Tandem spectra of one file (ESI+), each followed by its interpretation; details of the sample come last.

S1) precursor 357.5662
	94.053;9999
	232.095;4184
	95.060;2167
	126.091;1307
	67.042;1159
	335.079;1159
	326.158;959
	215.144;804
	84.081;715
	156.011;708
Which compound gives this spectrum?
By mass alone: 126.091 C7H12NO+, 95.060 C5H7N2+, 84.081 C5H10N+. RT = 3.4 min

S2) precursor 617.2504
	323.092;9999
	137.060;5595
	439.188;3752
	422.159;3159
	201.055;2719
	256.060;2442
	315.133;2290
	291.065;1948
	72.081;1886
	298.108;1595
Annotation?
By mass alone: 72.081 C4H10N+. RT = 3.5 min

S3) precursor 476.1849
	166.086;9999 C9H12NO2+
	168.102;5663 C9H14NO2+
	293.186;2917 C16H25N2O3+
	275.175;1837 C16H23N2O2+
	150.091;1523 C9H12NO+
	184.006;1120 C7H6NO3S+
	458.174;931 C23H28N3O5S+
	167.094;886
	108.081;811 C7H10N+
	351.101;732 C16H19N2O5S+
Annotation?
Tentative composition C23H30N3O6S+. RT = 3.3 min

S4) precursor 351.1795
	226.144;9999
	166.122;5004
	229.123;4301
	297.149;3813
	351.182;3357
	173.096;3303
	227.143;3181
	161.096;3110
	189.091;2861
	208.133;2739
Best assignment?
Precursor loses 3 H2O to 297.149. By mass alone: 166.122 C10H16NO+. RT = 3.4 min

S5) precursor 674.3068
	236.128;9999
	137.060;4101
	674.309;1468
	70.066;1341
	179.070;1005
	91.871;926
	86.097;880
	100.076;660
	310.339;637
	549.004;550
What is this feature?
By mass alone: 137.060 C8H9O2+, 100.076 C5H10NO+, 86.097 C5H12N+, 70.066 C4H8N+. Candidate ion formulas, none certain: C24H52NO20+ 0.32. RT = 3.2 min

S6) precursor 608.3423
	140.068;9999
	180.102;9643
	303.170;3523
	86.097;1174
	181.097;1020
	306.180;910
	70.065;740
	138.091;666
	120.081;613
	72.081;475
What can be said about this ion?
By mass alone: 138.091 C8H12NO+, 120.081 C8H10N+, 86.097 C5H12N+, 70.065 C4H8N+. RT = 3.2 min

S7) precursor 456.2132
	456.213;9999 precursor
	313.118;5078 C17H17N2O4+
	331.129;3947 C17H19N2O5+
	168.102;3642 C9H14NO2+
	438.202;2275 C24H28N3O5+
	285.123;1361 C16H17N2O3+
	126.091;1316 C7H12NO+
	108.081;1294 C7H10N+
	83.086;1182 C6H11+
	150.091;1129 C9H12NO+
What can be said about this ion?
Likely formula C24H29N3O6 ([M+H]+, ion C24H30N3O6+). RT = 3.2 min

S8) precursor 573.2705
	130.065;9999 C9H8N+
	444.213;5190 C23H30N3O6+
	319.128;1108 C16H19N2O5+
	426.203;938 C23H28N3O5+
	301.118;591 C16H17N2O4+
	408.194;483
Best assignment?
Tentative composition C32H37N4O6+. RT = 3.5 min

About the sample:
Species: Homo sapiens
Acquired on: Q Exactive
Study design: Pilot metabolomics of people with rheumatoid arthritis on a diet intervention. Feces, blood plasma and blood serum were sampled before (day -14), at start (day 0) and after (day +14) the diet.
This injection: treatment: Rox diet; material: feces; clinical group: rheumatoid arthritis; time: 14 days after diet start
Project: Pilot Data - Human Rheumatoid arthritis
Repository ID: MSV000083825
